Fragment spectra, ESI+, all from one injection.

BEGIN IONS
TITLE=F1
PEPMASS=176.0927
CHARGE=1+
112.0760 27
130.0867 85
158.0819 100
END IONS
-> [M+H]+ of C7H13NO4; best candidate, uncertain: 2-aminoheptanedioic acid, NC(CCCCC(=O)O)C(=O)O. Retention 4.4 min.
Annotated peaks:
112.0760 C6H10NO+
130.0867 C6H12NO2+
158.0819 C7H12NO3+
Candidates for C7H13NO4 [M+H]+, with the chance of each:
2-aminoheptanedioic acid, NC(CCCCC(=O)O)C(=O)O, p=62%
something else, p=38%

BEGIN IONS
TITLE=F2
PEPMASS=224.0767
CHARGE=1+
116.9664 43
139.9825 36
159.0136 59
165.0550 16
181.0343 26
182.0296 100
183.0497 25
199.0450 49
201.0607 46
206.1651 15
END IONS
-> Precursor loses C3H6 to 182.0296. Retention 4.8 min.

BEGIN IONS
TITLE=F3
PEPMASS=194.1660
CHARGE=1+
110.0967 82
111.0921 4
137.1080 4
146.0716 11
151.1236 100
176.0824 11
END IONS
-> Ion formula probably C11H20N3+. Retention 5.1 min.
Annotated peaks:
110.0967 C7H12N+
137.1080 C8H13N2+
151.1236 C9H15N2+

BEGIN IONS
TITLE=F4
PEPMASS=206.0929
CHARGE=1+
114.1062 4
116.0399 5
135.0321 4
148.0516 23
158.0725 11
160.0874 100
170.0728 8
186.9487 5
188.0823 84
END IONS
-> Ion C10H12N3O2+, likely [M+H]+ of C10H11N3O2; structure open. Retention 5.7 min.
Annotated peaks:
160.0874 C9H10N3+
188.0823 C10H10N3O+

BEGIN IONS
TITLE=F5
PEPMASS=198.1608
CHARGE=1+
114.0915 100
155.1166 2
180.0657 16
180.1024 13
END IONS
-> Ion formula probably C10H20N3O+. Retention 6.9 min.
Annotated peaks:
114.0915 C6H12NO+

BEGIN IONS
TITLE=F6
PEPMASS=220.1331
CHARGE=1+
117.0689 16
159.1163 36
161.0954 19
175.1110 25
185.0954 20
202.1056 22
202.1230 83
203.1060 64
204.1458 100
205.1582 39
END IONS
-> Ion C13H18NO2+, likely [M+H]+ of C13H17NO2; structure open. Retention 12.2 min.
Annotated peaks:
117.0689 C9H9+
159.1163 C12H15+
161.0954 C11H13O+
175.1110 C12H15O+
185.0954 C13H13O+
202.1230 C13H16NO+
203.1060 C13H15O2+

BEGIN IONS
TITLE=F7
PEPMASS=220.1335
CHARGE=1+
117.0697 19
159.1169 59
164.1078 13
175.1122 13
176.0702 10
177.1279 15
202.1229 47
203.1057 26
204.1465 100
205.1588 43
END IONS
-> Ion C13H18NO2+, likely [M+H]+ of C13H17NO2; structure open. Retention 13.1 min.
Annotated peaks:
117.0697 C9H9+
159.1169 C12H15+
164.1078 C10H14NO+
175.1122 C12H15O+
176.0702 C10H10NO2+
177.1279 C12H17O+
202.1229 C13H16NO+
203.1057 C13H15O2+

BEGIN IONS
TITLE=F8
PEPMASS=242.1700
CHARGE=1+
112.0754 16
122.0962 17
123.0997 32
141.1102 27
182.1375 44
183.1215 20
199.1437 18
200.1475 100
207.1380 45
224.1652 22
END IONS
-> Small ions: 122.0962 C8H12N+. Retention 16.0 min.

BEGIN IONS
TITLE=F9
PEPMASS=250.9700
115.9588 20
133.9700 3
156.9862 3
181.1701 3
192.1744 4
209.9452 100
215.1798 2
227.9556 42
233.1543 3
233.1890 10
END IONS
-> Likely inorganic or metal-containing ion. Retention 27.7 min.

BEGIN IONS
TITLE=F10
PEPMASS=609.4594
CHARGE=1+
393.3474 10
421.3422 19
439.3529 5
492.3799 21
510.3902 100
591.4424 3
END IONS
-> Candidate ion formulas, none certain: C33H61N4O6+, score 0.09. Retention 28.1 min.

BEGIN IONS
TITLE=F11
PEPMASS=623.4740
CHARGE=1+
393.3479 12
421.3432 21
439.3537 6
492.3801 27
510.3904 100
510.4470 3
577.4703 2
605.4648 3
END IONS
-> Ion formula probably C34H63N4O6+. Retention 30.8 min.
Annotated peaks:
393.3479 C24H45N2O2+
421.3432 C25H45N2O3+
439.3537 C25H47N2O4+

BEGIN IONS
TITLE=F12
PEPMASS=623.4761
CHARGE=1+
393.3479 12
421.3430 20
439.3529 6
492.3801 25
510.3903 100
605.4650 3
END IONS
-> Ion formula probably C34H63N4O6+. Retention 31.8 min.
Annotated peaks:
393.3479 C24H45N2O2+
421.3430 C25H45N2O3+
439.3529 C25H47N2O4+

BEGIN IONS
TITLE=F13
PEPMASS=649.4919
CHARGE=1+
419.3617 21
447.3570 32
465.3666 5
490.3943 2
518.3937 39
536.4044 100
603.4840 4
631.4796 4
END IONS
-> Candidate ion formulas, none certain: C41H65N2O4+, score 0.29; C34H70N2O7P+, score 0.20. Retention 31.9 min.

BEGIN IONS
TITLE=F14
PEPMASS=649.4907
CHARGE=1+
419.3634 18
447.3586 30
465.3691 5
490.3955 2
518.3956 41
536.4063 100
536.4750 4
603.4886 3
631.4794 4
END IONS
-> Candidate ion formulas, none certain: C34H70N2O7P+, score 0.36. Retention 32.7 min.

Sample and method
Species: Actinomycetes
Study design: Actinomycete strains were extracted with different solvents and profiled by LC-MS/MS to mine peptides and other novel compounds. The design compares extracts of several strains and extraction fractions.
Extract: dichloromethane/methanol
Dataset: T ISH SEVEN STRAIN MODELLING
